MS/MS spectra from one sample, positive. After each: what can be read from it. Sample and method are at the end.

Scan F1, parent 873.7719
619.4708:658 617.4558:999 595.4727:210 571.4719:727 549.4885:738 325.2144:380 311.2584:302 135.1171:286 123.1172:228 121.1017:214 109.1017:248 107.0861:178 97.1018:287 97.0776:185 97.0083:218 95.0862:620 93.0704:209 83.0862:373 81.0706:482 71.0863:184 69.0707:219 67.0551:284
Best ion formula, uncertain: C55H102NO6+. The selected precursor is its M+1 isotope peak. The spectrum may be mixed. RT 18.5 min. Collision energy 27.5.

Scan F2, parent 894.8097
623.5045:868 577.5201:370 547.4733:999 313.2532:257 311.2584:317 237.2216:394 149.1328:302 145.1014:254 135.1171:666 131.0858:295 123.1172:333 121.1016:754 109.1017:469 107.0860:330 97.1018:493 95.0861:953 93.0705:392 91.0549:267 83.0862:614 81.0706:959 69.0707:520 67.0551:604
Best ion formula, uncertain: C55H108NO7+. The spectrum may be mixed. RT 18.0 min. Collision energy 27.5.
Fragment ions: 577.5201 = C37H69O4+; 313.2532 = C22H33O+; 311.2584 = C19H35O3+; 237.2216 = C16H29O+; 149.1328 = C11H17+; 145.1014 = C11H13+; 135.1171 = C10H15+; 131.0858 = C10H11+; 123.1172 = C9H15+; 121.1016 = C9H13+; 109.1017 = C8H13+; 107.0860 = C8H11+; 97.1018 = C7H13+; 95.0861 = C7H11+; 93.0705 = C7H9+; 91.0549 = C7H7+; 83.0862 = C6H11+; 81.0706 = C6H9+; 69.0707 = C5H9+; 67.0551 = C5H7+

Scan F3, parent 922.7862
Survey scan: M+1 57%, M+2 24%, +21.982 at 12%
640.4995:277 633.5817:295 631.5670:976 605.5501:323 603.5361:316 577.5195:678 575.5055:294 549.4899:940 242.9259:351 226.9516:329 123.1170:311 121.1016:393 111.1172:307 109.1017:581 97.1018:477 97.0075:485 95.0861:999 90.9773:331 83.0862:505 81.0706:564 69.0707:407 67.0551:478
Best ion formula, uncertain: C59H104NO6+. RT 17.9 min. Collision energy 27.5.
Fragment ions: 631.5670 = C41H75O4+; 603.5361 = C39H71O4+; 577.5195 = C37H69O4+; 575.5055 = C37H67O4+; 549.4899 = C35H65O4+; 123.1170 = C9H15+; 121.1016 = C9H13+; 111.1172 = C8H15+; 109.1017 = C8H13+; 97.1018 = C7H13+; 95.0861 = C7H11+; 83.0862 = C6H11+; 81.0706 = C6H9+; 69.0707 = C5H9+; 67.0551 = C5H7+

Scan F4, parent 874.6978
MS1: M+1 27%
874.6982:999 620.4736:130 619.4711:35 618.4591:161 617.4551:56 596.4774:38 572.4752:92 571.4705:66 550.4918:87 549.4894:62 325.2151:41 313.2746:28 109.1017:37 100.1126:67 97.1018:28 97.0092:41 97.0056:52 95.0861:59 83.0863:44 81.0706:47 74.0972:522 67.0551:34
Best ion formula, uncertain: C55H94NaO6+. The selected precursor is its M+1 isotope peak. RT 18.3 min. Collision energy 27.5.

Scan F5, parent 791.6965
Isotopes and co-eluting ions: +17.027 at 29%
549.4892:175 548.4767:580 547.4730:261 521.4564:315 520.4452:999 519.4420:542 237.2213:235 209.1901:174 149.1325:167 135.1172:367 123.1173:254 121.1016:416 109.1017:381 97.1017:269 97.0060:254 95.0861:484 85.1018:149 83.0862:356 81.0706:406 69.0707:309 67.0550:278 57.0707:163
Composition C49H92NO6+; not identified further. The selected precursor is its M+1 isotope peak. RT 18.2 min. Collision energy 27.5.

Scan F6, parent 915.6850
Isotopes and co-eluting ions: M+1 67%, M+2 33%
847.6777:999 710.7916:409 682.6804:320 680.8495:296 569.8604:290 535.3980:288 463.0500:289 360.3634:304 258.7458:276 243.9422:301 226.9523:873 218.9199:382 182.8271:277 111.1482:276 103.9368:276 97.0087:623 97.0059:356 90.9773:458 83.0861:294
Composition C57H96KO6+; not identified further. Another ion of the same compound would help confirm this. Much of the strong signal is not assigned to this ion. RT 17.9 min. Collision energy 27.5.

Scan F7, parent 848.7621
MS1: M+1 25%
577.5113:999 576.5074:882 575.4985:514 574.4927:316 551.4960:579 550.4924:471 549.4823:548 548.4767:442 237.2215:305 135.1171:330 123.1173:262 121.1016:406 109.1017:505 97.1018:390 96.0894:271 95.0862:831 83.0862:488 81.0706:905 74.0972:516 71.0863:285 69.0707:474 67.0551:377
Best ion formula, uncertain: C53H100NO6+. The selected precursor is its M+2 isotope peak. RT 18.9 min. Collision energy 27.5.

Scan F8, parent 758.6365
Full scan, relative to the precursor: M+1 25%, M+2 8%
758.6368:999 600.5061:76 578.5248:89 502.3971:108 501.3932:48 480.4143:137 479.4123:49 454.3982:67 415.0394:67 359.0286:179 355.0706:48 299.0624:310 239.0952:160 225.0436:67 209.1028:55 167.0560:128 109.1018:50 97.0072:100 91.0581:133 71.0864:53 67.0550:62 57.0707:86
Composition C46H86NaO6+; not identified further. The selected precursor is its M+1 isotope peak. RT 17.9 min. Collision energy 27.5.

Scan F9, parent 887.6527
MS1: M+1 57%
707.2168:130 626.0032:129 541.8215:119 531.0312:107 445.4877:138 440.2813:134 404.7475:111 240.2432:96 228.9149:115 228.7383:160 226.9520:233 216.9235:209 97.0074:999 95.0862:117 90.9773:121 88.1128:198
Composition C55H92KO6+; not identified further. Another ion of the same compound would help confirm this. Much of the strong signal is not assigned to this ion. RT 17.7 min. Collision energy 27.5.

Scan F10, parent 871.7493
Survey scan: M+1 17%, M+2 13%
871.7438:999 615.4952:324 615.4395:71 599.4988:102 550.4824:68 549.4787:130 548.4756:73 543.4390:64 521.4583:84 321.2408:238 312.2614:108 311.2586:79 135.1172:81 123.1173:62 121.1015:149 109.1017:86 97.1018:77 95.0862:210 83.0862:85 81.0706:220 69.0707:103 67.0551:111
By mass alone: 135.1172 C10H15+, 123.1173 C9H15+, 121.1015 C9H13+, 109.1017 C8H13+, 97.1018 C7H13+, 95.0862 C7H11+, 83.0862 C6H11+, 81.0706 C6H9+, 69.0707 C5H9+, 67.0551 C5H7+. RT 17.9 min. Collision energy 27.5.

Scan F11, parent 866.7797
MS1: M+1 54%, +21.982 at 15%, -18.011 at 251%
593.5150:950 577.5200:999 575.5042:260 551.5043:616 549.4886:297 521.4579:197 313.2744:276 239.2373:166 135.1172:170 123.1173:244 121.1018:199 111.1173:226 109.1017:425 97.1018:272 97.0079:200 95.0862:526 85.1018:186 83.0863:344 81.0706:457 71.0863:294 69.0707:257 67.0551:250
Best ion formula, uncertain: C53H104NO7+. A better scan would help confirm this. RT 18.0 min. Collision energy 27.5.
Fragment ions: 593.5150 = C37H69O5+; 577.5200 = C37H69O4+; 551.5043 = C35H67O4+; 549.4886 = C35H65O4+; 521.4579 = C33H61O4+; 313.2744 = C19H37O3+; 239.2373 = C16H31O+; 135.1172 = C10H15+; 123.1173 = C9H15+; 121.1018 = C9H13+; 111.1173 = C8H15+; 109.1017 = C8H13+; 97.1018 = C7H13+; 95.0862 = C7H11+; 85.1018 = C6H13+; 83.0863 = C6H11+; 81.0706 = C6H9+; 71.0863 = C5H11+; 69.0707 = C5H9+; 67.0551 = C5H7+

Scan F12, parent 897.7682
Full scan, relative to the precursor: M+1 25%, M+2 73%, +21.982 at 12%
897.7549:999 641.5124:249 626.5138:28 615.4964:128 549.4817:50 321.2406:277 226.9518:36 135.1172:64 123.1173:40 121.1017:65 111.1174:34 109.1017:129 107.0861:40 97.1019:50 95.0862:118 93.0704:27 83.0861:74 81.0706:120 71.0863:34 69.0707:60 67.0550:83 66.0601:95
By mass alone: 135.1172 C10H15+, 123.1173 C9H15+, 121.1017 C9H13+, 111.1174 C8H15+, 109.1017 C8H13+, 107.0861 C8H11+, 97.1019 C7H13+, 95.0862 C7H11+, 93.0704 C7H9+, 83.0861 C6H11+, 81.0706 C6H9+, 71.0863 C5H11+, 69.0707 C5H9+, 67.0550 C5H7+. RT 18.0 min. Collision energy 27.5.

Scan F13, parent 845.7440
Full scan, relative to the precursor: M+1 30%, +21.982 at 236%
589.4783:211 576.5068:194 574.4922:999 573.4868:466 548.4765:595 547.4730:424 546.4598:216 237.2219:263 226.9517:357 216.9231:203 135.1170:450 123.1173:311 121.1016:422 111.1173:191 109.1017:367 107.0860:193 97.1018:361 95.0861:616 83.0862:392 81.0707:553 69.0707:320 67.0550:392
By mass alone: 135.1170 C10H15+, 123.1173 C9H15+, 121.1016 C9H13+, 111.1173 C8H15+, 109.1017 C8H13+, 107.0860 C8H11+, 97.1018 C7H13+, 95.0861 C7H11+, 83.0862 C6H11+, 81.0707 C6H9+, 69.0707 C5H9+, 67.0550 C5H7+. RT 17.8 min. Collision energy 27.5.

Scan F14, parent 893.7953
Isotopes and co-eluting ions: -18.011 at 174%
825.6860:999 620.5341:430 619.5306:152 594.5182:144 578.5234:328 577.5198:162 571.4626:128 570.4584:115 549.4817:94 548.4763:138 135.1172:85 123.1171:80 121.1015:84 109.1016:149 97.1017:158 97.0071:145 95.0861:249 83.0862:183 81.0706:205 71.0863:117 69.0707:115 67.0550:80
By mass alone: 135.1172 C10H15+, 123.1171 C9H15+, 121.1015 C9H13+, 109.1016 C8H13+, 97.1017 C7H13+, 95.0861 C7H11+, 83.0862 C6H11+, 81.0706 C6H9+, 71.0863 C5H11+, 69.0707 C5H9+, 67.0550 C5H7+. RT 18.1 min. Collision energy 27.5.

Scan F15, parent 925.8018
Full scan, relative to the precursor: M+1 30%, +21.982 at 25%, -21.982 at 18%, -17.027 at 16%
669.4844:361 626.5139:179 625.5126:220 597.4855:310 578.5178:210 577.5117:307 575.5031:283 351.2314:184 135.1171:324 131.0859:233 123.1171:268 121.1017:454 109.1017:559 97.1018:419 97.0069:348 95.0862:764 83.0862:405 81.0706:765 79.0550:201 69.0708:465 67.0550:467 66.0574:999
Best ion formula, uncertain: C58H105N2O6+. Another ion of the same compound would help confirm this. RT 19.0 min. Collision energy 27.5.
Fragment ions: 597.4855 = C34H65N2O6+; 578.5178 = C36H68NO4+; 577.5117 = C39H65N2O+; 575.5031 = C32H67N2O6+; 135.1171 = C10H15+; 131.0859 = C10H11+; 123.1171 = C9H15+; 121.1017 = C9H13+; 109.1017 = C8H13+; 97.1018 = C7H13+; 95.0862 = C7H11+; 83.0862 = C6H11+; 81.0706 = C6H9+; 79.0550 = C6H7+; 69.0708 = C5H9+; 67.0550 = C5H7+

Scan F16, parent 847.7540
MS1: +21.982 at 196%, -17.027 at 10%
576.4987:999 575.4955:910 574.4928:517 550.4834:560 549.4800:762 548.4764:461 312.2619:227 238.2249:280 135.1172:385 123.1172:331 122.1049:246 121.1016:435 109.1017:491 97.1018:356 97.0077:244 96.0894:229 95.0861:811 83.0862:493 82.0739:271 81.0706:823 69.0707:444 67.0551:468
Best ion formula, uncertain: C52H99N2O6+. Another ion of the same compound would help confirm this. RT 18.5 min. Collision energy 27.5.
Fragment ions: 575.4955 = C36H65NO4+•; 550.4834 = C34H64NO4+; 549.4800 = C34H63NO4+•; 135.1172 = C10H15+; 123.1172 = C9H15+; 121.1016 = C9H13+; 109.1017 = C8H13+; 97.1018 = C7H13+; 95.0861 = C7H11+; 83.0862 = C6H11+; 81.0706 = C6H9+; 69.0707 = C5H9+; 67.0551 = C5H7+

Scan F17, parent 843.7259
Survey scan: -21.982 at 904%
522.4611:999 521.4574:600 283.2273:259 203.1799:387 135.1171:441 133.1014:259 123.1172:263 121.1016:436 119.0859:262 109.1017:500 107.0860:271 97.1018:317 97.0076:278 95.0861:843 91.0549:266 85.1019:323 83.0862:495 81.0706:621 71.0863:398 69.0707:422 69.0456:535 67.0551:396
Best ion formula, uncertain: C53H96NO6+. The selected precursor is its M+1 isotope peak. RT 18.3 min. Collision energy 27.5.

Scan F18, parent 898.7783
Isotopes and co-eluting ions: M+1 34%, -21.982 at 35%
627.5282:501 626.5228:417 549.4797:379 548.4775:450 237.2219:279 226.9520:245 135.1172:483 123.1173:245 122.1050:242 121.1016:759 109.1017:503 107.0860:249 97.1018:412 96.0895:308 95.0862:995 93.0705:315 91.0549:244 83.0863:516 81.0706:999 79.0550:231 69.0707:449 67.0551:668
Best ion formula, uncertain: C57H102NO6+. The selected precursor is its M+2 isotope peak. RT 18.7 min. Collision energy 27.5.

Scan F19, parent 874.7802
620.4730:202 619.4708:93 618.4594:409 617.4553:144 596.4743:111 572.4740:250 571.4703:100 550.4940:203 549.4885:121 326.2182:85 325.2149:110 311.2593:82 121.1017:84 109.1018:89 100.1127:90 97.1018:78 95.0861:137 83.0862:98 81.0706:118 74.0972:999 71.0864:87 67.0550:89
Best ion formula, uncertain: C55H102NO6+. The selected precursor is its M+2 isotope peak. The spectrum may be mixed. RT 18.4 min. Collision energy 27.5.

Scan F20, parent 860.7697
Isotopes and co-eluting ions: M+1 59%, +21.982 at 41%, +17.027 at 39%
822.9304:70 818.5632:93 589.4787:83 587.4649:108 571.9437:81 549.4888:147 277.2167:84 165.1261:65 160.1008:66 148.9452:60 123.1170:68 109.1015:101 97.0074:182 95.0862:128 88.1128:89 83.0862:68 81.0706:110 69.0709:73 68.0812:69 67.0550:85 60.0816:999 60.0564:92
Best ion formula, uncertain: C54H102NO6+. A better scan would help confirm this. RT 18.6 min. Collision energy 27.5.
Fragment ions: 549.4888 = C35H65O4+; 277.2167 = C18H29O2+; 123.1170 = C9H15+; 109.1015 = C8H13+; 95.0862 = C7H11+; 88.1128 = C5H14N+; 83.0862 = C6H11+; 81.0706 = C6H9+; 69.0709 = C5H9+; 67.0550 = C5H7+; 60.0816 = C3H10N+

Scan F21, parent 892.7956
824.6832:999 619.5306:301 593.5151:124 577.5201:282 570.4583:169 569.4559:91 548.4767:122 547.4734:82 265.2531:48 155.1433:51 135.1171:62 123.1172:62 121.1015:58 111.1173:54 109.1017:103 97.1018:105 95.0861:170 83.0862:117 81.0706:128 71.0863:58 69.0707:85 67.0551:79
Composition C55H106NO7+; not identified further. A better scan would help confirm this. The spectrum may be mixed. RT 18.2 min. Collision energy 27.5.
Fragment ions: 619.5306 = C39H71O5+; 593.5151 = C37H69O5+; 577.5201 = C37H69O4+; 547.4734 = C35H63O4+; 265.2531 = C18H33O+; 155.1433 = C10H19O+; 135.1171 = C10H15+; 123.1172 = C9H15+; 121.1015 = C9H13+; 111.1173 = C8H15+; 109.1017 = C8H13+; 97.1018 = C7H13+; 95.0861 = C7H11+; 83.0862 = C6H11+; 81.0706 = C6H9+; 71.0863 = C5H11+; 69.0707 = C5H9+; 67.0551 = C5H7+

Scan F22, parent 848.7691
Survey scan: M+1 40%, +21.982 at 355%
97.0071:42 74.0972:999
Best ion formula, uncertain: C53H102NO6+. Another ion of the same compound would help confirm this. RT 18.4 min. Collision energy 27.5.
Fragment ions: 74.0972 = C4H12N+

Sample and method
Source: Homo sapiens
Mass spectrometer: Thermo Q Exactive Orbitrap
Preparation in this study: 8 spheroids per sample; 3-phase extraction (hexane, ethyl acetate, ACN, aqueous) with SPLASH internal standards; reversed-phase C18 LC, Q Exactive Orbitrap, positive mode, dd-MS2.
Extract: hexane phase
Time: day 12
Treatment: adipogenic differentiation cocktail
Strain: TERT-hWA
Method: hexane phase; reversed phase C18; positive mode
Material: Adipocyte spheroids
Dataset: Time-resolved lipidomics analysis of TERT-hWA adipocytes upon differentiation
